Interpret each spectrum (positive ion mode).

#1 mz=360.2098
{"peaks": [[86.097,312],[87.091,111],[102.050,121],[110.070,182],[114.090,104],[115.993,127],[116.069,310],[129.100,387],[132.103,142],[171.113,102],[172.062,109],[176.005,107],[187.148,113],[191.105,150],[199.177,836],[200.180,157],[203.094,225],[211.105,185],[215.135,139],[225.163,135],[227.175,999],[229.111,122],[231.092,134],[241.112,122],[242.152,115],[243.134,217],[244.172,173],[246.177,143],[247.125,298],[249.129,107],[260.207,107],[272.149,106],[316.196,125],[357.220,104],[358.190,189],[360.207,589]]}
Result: Low-mass fragments fit 116.069 C5H10NO2+, 87.091 C4H11N2+, 86.097 C5H12N+. Commonly read as 86.097 (leucine or isoleucine immonium), though other structures fit. RT 1.3 min.

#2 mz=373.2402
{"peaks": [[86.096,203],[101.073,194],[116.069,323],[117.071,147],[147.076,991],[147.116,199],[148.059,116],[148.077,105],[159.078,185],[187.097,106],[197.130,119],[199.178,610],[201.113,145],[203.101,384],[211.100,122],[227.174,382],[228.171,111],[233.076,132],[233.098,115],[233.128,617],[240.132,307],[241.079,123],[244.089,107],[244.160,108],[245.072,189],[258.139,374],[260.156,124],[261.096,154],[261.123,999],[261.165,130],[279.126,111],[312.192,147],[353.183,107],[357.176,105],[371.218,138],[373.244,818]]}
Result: Low-mass fragments fit 116.069 C5H10NO2+, 86.096 C5H12N+. Commonly read as 86.096 (leucine or isoleucine immonium), though other structures fit. RT 1.4 min.

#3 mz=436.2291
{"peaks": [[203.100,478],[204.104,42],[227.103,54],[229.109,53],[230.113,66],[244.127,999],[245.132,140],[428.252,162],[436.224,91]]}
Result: Formula candidates: C20H39NO5PS+ (89% of fragment height). RT 1.5 min.

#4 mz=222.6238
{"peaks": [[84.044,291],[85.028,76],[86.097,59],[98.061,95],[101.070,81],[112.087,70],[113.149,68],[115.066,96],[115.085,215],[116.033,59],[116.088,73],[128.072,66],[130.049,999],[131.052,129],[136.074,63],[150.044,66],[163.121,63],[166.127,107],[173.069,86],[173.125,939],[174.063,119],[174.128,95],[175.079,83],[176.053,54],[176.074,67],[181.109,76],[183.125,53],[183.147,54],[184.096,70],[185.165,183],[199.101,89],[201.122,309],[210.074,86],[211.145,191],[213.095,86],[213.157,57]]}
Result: Not annotated. RT 1.5 min.

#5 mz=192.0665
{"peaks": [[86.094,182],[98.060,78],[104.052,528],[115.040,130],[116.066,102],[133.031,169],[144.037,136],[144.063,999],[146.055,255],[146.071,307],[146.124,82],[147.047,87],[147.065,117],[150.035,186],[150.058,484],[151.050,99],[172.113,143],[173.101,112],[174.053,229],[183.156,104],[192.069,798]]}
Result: The ion is C7H14NO3S+. A better scan would help confirm this. RT 1.5 min.

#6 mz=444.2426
{"peaks": [[147.076,63,"C5H11N2O3+"],[169.133,46,"C9H17N2O+"],[173.126,60],[197.128,49,"C10H17N2O2+"],[230.112,199],[231.099,52],[244.126,999],[245.110,91],[245.129,151],[329.175,42],[442.261,277],[444.244,207,"C19H34N5O7+ precursor"]]}
Result: C19H34N5O7+; most likely C19H33N5O7 as [M+H]+. No structure assigned. Confidence 0.89. RT 1.7 min.
Ranked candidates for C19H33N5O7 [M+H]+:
CCC(C)C(NC(=O)C(N)CO)C(=O)N1CCCC1C(=O)NC(CCC(N)=O)C(=O)O (in silico): 9%
CC(C)CC(NC(=O)C(N)CO)C(=O)N1CCCC1C(=O)NC(CCC(N)=O)C(=O)O (in silico): 6%
not listed: 85%

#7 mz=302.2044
{"peaks": [[86.097,122,"C5H12N+"],[106.052,74],[110.074,87],[116.068,567],[117.074,85],[118.081,55],[120.080,59,"C8H10N+ (C6H18N2O4 lost)"],[124.080,43],[129.102,149,"C6H13N2O+ (C8H15NO3 lost)"],[130.063,74],[132.102,208,"C6H14NO2+ (C8H14N2O2 lost)"],[134.048,47],[142.089,85],[143.118,365,"C7H15N2O+ (C7H13NO3 lost)"],[144.105,81],[147.111,98,"C6H15N2O2+ (C8H13NO2 lost)"],[156.080,59,"C11H10N+ (C3H18N2O4 lost)"],[157.132,378,"C8H17N2O+ (C6H11NO3 lost)"],[171.064,88,"C8H11O4+ (C6H17N3 lost)"],[171.111,999,"C8H15N2O2+ (C6H13NO2 lost)"],[172.114,146],[173.124,53],[183.145,48],[185.091,59,"C8H13N2O3+ (C6H15NO lost)"],[185.128,510,"C9H17N2O2+ (C5H11NO2 lost)"],[190.083,47,"C6H12N3O4+ (C8H16 lost)"],[197.129,64,"C10H17N2O2+ (C4H11NO2 lost)"],[201.122,69,"C9H17N2O3+ (C5H11NO lost)"],[219.076,132],[231.165,115],[235.117,73],[257.180,48],[282.181,45],[291.684,72],[300.193,81],[302.202,198]]}
Result: C14H28N3O4+; most likely C14H27N3O4 as [M+H]+. No structure assigned. A better scan would help confirm this. Confidence 0.91. RT 2.0 min.
Ranked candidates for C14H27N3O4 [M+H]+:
Ala-Leu-Val, CC(C)CC(NC(=O)C(C)N)C(=O)NC(C(=O)O)C(C)C: 16%
Ala-Ile-Val, CCC(C)C(NC(=O)C(C)N)C(=O)NC(C(=O)O)C(C)C: 8%
Ala-Val-Leu, CC(C)CC(NC(=O)C(NC(=O)C(C)N)C(C)C)C(=O)O: 3%
not listed: 73%

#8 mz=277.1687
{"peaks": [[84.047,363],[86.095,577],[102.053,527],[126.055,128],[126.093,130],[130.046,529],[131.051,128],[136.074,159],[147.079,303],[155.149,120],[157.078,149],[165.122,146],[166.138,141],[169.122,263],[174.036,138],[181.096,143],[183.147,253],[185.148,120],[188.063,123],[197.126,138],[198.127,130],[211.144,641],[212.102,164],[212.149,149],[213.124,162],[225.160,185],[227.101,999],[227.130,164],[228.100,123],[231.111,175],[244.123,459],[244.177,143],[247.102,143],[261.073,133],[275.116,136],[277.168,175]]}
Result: Low-mass fragments fit 165.122 C6H17N2O3+, 126.093 C7H12NO+, 102.053 C4H8NO2+, 86.095 C5H12N+. Commonly read as 86.095 (leucine or isoleucine immonium), though other structures fit. RT 2.4 min.

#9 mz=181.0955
{"peaks": [[135.091,112,"C8H11N2+ (CH2O2 lost)"],[136.097,12],[137.106,255,"C8H13N2+ (CO2 lost)"],[138.107,31],[163.082,15],[181.096,999,"C9H13N2O2+ precursor"]]}
Result: The ion is C9H13N2O2+. A better scan would help confirm this. Confidence 0.98. RT 2.5 min.

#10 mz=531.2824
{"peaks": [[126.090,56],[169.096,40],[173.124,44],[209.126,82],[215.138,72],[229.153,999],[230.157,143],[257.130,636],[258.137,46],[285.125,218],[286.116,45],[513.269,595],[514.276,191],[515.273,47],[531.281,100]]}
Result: Losses from the precursor: H2O to 513.269. Formula candidates: C25H44N2O8P+ (91% of fragment height). RT 2.7 min.

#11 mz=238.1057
{"peaks": [[118.081,70],[120.051,58],[120.080,954,"C8H10N+ (C4H6O4 lost)"],[137.105,130],[149.016,77],[164.106,62,"C10H14NO+ (C2H2O3 lost)"],[166.088,407],[176.141,78],[183.112,72],[191.115,108],[192.055,83],[192.100,999,"C11H14NO2+ (CH2O2 lost)"],[193.075,65],[193.100,249],[193.128,103],[220.086,62],[227.113,67],[238.105,657,"C12H16NO4+ precursor"]]}
Result: Tentatively N-lactoyl-phenylalanine, CC(O)C(=O)NC(Cc1ccccc1)C(=O)O (C12H15NO4, [M+H]+). Likely class: Carboxylic acids and derivatives. A better scan would help confirm this. Confidence 0.57. RT 2.8 min.
Ranked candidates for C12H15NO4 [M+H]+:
N-lactoyl-phenylalanine, CC(O)C(=O)NC(Cc1ccccc1)C(=O)O: 57%
3-hydroxypropionyl phenylalanine, O=C(CCO)NC(Cc1ccccc1)C(=O)O: 6%
not listed: 37%

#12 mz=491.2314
{"peaks": [[104.052,128,"C4H10NS+"],[116.069,81,"C5H10NO2+"],[120.081,168,"C8H10N+"],[169.140,45],[181.089,41,"C7H17O3S+"],[183.143,48],[197.132,39,"C15H17+"],[201.077,42],[201.103,83],[211.138,51,"C6H19N4O4+"],[213.159,61,"C11H21N2O2+"],[215.089,47],[215.131,88],[216.141,39,"C11H22NOS+"],[217.130,176,"C8H17N4O3+"],[227.111,40],[229.099,103],[229.155,386,"C11H21N2O3+"],[230.157,83],[231.088,38,"C11H11N4O2+"],[243.130,37],[244.125,71],[244.164,68,"C11H22N3O3+"],[245.124,149,"C9H17N4O4+"],[246.136,92],[261.123,38],[263.133,187],[265.155,177],[310.215,39],[316.194,42],[328.162,50,"C18H22N3O3+ (C6H13NO2S lost)"],[358.160,53,"C19H24N3O2S+ (C5H11NO3 lost)"],[360.192,69],[376.165,393],[377.169,107],[491.230,999,"C24H35N4O5S+ precursor"]]}
Result: Tentative composition C24H35N4O5S+. Confidence 0.64. RT 3.0 min.
Ranked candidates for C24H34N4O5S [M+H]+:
CSCCC(N)C(=O)N1CCCC1C(=O)NC(Cc1ccccc1)C(=O)N1CCCC1C(=O)O (in silico): 11%
not listed: 89%

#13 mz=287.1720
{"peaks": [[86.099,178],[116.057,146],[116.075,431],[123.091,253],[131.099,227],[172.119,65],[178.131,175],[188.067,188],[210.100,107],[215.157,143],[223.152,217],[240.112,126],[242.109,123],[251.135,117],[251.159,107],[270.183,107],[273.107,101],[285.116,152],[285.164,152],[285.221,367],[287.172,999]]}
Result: Tentative composition C17H23N2O2+. A better scan would help confirm this. Some main peaks are unassigned, so the spectrum may be mixed. RT 3.4 min.

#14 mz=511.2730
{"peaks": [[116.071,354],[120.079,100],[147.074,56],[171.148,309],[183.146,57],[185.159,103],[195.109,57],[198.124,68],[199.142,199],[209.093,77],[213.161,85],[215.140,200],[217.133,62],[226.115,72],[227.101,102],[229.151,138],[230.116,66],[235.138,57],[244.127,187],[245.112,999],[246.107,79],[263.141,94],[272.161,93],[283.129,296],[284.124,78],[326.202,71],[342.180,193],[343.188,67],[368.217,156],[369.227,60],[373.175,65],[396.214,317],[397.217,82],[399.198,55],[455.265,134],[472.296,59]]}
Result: Low-mass fragments fit 147.074 C5H11N2O3+, 116.071 C5H10NO2+. RT 3.5 min.

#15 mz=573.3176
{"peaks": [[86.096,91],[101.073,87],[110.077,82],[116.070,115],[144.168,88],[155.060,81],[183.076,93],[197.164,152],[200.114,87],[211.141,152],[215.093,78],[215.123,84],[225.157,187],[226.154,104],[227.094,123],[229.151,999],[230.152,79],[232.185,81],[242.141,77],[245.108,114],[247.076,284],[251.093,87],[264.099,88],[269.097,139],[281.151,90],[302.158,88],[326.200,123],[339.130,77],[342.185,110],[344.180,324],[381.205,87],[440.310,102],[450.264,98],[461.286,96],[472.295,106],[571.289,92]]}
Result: Low-mass fragments fit 116.070 C5H10NO2+, 101.073 C4H9N2O+, 86.096 C5H12N+. RT 3.9 min.

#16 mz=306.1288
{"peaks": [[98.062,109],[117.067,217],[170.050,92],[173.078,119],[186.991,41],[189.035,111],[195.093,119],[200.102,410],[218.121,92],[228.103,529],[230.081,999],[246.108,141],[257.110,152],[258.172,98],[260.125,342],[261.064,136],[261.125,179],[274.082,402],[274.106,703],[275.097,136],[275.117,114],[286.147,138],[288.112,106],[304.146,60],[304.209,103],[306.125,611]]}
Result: Losses from the precursor: CH2O2 to 260.125, C2H4O2 to 246.108. Low-mass fragments fit 98.062 C5H8NO+. RT 4.4 min.

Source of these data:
Organism: Staphylococcus saprophyticus
Mass spectrometer: maXis
Preparation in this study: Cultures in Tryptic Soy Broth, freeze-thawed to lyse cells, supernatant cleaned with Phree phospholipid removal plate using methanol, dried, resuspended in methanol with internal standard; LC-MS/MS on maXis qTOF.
Extract: methanol
Material: bacterial culture supernatant extract
Setting: healthy human skin isolate
Medium: Tryptic Soy Broth
Dataset: Staphylococcus healthy skin isolates
